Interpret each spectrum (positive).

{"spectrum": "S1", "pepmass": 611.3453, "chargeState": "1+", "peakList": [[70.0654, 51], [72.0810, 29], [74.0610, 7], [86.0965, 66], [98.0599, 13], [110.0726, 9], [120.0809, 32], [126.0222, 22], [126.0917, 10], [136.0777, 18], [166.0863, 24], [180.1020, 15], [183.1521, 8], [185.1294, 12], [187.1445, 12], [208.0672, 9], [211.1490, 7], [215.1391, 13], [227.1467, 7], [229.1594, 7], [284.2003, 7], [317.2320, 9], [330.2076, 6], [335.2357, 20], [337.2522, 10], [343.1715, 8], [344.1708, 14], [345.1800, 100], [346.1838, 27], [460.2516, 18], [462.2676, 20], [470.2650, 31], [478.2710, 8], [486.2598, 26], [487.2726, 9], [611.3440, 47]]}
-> Small ions: 120.0809 C8H10N+, 86.0965 C5H12N+, 74.0610 C3H8NO+, 72.0810 C4H10N+, 70.0654 C4H8N+. Observed at 180 s.

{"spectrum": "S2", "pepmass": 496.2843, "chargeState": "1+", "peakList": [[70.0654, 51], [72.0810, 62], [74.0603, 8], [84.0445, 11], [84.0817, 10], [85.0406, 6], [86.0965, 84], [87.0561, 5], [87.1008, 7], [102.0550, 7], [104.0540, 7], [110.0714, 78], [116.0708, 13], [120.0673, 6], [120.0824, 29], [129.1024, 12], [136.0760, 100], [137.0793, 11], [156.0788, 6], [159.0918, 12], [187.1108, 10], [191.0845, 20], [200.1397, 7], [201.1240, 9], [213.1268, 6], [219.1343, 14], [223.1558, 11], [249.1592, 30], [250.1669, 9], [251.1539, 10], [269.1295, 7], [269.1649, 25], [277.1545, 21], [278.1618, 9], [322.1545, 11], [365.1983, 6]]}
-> Tentative formulas, best first: C25H42N3O5S+ 0.15. Small ions: 116.0708 C5H10NO2+, 102.0550 C4H8NO2+, 87.0561 C3H7N2O+, 86.0965 C5H12N+, 85.0406 C3H5N2O+, 84.0817 C5H10N+, 84.0445 C4H6NO+, 74.0603 C3H8NO+, 72.0810 C4H10N+, 70.0654 C4H8N+. Observed at 125 s.

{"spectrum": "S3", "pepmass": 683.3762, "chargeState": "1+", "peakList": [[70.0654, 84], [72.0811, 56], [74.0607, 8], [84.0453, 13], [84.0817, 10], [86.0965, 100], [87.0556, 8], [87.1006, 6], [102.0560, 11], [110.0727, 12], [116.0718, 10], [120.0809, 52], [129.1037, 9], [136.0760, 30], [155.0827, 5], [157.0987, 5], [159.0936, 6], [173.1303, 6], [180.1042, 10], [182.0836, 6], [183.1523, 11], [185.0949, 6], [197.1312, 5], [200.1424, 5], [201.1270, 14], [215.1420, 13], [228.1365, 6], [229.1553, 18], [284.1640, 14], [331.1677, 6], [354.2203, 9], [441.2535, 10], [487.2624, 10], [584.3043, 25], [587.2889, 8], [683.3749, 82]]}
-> Ion C33H52N6NaO8+, likely [M+Na]+ of C33H52N6O8; structure open. Class: Polypeptides. Another ion of the same compound would help confirm this. Observed at 171 s.
Fragment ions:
  70.0654: C4H8N+
  72.0811: C4H10N+
  74.0607: C3H8NO+
  84.0453: C4H6NO+
  84.0817: C5H10N+
  86.0965: C5H12N+
  87.0556: C3H7N2O+
  102.0560: C4H8NO2+
  116.0718: C5H10NO2+
  120.0809: C8H10N+
  136.0760: C8H10NO+
  201.1270: C14H17O+
  228.1365: C13H19NNaO+
  683.3749: C33H52N6NaO8+ precursor

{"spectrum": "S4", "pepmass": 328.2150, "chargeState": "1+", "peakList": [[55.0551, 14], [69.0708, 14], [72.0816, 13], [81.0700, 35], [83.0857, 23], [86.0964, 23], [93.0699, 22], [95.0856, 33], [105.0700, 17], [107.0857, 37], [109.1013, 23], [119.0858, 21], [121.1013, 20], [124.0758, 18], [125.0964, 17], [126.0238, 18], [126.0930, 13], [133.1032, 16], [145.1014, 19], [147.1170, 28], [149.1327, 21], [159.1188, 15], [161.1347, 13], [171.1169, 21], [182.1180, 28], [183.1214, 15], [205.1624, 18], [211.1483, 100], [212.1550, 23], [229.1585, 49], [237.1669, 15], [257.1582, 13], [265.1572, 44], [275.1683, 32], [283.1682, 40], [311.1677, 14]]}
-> Best ion formula, uncertain: C17H30NO5+. Observed at 193 s.
Fragment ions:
  55.0551: C4H7+
  69.0708: C5H9+
  81.0700: C6H9+
  83.0857: C6H11+
  93.0699: C7H9+
  95.0856: C7H11+
  105.0700: C8H9+
  107.0857: C8H11+
  109.1013: C8H13+
  119.0858: C9H11+
  121.1013: C9H13+
  125.0964: C8H13O+
  145.1014: C11H13+
  147.1170: C11H15+
  149.1327: C11H17+
  171.1169: C13H15+
  182.1180: C10H16NO2+
  211.1483: C16H19+
  212.1550: C16H20+•
  229.1585: C16H21O+

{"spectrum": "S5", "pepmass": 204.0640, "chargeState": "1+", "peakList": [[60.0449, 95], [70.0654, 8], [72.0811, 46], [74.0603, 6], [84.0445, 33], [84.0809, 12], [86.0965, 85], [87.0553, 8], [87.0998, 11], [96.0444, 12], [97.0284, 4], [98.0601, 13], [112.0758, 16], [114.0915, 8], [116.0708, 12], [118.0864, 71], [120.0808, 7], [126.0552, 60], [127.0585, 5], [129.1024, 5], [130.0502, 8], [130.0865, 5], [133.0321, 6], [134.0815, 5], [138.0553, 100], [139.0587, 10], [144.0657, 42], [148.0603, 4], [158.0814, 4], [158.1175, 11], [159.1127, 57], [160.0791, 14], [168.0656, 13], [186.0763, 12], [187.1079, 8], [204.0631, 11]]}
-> Small ions: 130.0502 C5H8NO3+, 120.0808 C8H10N+, 116.0708 C5H10NO2+, 87.0553 C3H7N2O+, 84.0809 C5H10N+, 84.0445 C4H6NO+, 74.0603 C3H8NO+, 70.0654 C4H8N+, 60.0449 C2H6NO+. Observed at 27 s.

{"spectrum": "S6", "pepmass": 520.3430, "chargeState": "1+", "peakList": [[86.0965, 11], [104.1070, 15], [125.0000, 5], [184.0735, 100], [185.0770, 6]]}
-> Probably LPC 18:2, C26H50NO7P, as [M+H]+. Observed at 304 s.
Fragment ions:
  86.0965: C5H12N+
  104.1070: C5H14NO+
  125.0000: C2H6O4P+
  184.0735: C5H15NO4P+

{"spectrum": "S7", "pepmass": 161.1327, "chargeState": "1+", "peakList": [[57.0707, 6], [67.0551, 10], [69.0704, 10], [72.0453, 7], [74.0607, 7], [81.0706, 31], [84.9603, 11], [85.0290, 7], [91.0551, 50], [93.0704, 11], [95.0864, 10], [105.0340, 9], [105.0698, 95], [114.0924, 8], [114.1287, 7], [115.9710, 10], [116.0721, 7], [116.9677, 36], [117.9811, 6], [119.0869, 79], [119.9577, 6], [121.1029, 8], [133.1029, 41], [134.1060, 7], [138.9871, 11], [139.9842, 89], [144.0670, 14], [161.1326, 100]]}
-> Composition C12H17+; not identified further. Observed at 274 s.

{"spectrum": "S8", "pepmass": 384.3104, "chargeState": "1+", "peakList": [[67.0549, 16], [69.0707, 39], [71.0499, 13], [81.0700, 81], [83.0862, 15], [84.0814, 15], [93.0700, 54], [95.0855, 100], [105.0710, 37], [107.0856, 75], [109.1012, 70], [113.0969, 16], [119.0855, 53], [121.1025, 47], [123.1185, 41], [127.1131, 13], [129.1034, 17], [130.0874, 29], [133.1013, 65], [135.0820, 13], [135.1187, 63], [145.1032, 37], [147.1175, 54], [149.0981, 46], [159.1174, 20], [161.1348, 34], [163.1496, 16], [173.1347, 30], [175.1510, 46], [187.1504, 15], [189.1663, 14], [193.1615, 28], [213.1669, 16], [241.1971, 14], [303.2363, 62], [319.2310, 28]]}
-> Best ion formula, uncertain: C22H42NO4+. Observed at 288 s.
Fragment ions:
  67.0549: C5H7+
  69.0707: C5H9+
  71.0499: C4H7O+
  81.0700: C6H9+
  83.0862: C6H11+
  93.0700: C7H9+
  95.0855: C7H11+
  105.0710: C8H9+
  107.0856: C8H11+
  109.1012: C8H13+
  113.0969: C7H13O+
  119.0855: C9H11+
  121.1025: C9H13+
  127.1131: C8H15O+
  133.1013: C10H13+
  147.1175: C11H15+
  159.1174: C12H15+

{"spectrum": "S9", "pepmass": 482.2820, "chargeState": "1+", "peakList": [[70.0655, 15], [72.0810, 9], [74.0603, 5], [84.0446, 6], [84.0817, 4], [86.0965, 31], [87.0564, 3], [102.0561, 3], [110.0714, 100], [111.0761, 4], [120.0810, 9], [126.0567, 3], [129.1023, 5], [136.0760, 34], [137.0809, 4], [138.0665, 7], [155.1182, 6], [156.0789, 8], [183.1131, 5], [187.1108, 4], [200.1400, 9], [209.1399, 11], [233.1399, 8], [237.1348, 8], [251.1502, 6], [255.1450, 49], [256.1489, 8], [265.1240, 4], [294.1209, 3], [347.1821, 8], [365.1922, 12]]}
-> Tentative formulas, best first: C24H40N3O7+ 0.08. Small ions: 120.0810 C8H10N+, 86.0965 C5H12N+, 84.0446 C4H6NO+, 74.0603 C3H8NO+, 72.0810 C4H10N+, 70.0655 C4H8N+. Observed at 101 s.

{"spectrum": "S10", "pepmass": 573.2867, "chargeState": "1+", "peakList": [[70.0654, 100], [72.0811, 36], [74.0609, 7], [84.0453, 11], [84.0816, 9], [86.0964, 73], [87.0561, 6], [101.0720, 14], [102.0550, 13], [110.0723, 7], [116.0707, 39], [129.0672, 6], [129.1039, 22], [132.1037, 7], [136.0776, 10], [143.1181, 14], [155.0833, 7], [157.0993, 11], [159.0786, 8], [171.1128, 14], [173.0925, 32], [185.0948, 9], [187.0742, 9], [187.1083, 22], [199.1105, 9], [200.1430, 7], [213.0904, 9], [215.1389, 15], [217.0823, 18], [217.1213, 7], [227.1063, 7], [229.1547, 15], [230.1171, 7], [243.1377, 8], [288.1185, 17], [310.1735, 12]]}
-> Small ions: 116.0707 C5H10NO2+, 102.0550 C4H8NO2+, 101.0720 C4H9N2O+, 87.0561 C3H7N2O+, 86.0964 C5H12N+, 84.0816 C5H10N+, 84.0453 C4H6NO+, 74.0609 C3H8NO+, 72.0811 C4H10N+, 70.0654 C4H8N+. Observed at 104 s.

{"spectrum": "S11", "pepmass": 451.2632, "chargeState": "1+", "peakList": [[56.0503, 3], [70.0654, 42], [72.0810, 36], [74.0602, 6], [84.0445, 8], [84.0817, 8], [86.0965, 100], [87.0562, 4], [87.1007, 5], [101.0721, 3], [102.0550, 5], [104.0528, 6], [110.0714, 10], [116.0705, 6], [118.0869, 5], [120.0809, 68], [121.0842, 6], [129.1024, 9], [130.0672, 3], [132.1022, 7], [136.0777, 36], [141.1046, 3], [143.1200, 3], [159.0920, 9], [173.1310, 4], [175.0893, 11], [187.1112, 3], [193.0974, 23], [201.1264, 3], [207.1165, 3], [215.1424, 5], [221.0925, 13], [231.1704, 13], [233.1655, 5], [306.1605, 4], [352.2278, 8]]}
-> Small ions: 120.0809 C8H10N+, 118.0869 C5H12NO2+, 116.0705 C5H10NO2+, 102.0550 C4H8NO2+, 86.0965 C5H12N+, 84.0817 C5H10N+, 84.0445 C4H6NO+, 74.0602 C3H8NO+, 72.0810 C4H10N+, 70.0654 C4H8N+. Observed at 148 s.

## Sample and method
Species: Mus musculus
MS platform: Q-Exactive
Preparation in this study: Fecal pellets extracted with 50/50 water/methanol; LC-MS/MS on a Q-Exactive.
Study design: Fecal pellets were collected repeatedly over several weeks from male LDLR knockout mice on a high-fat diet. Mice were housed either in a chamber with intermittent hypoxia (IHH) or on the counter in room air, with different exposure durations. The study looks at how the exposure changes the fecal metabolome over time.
Medium: high-fat diet
Latitude and longitude as deposited: 32.84 N, 117.26 W
Extract: 50/50 water/methanol
Treatment: intermittent hypoxia (IHH)
Setting: In chamber
Genotype: LDLR knockout
Dose: 6 weeks
Material: feces
Cage: 5
Time: collection 2
Dataset: Mouse Fecal Metabolites
Repository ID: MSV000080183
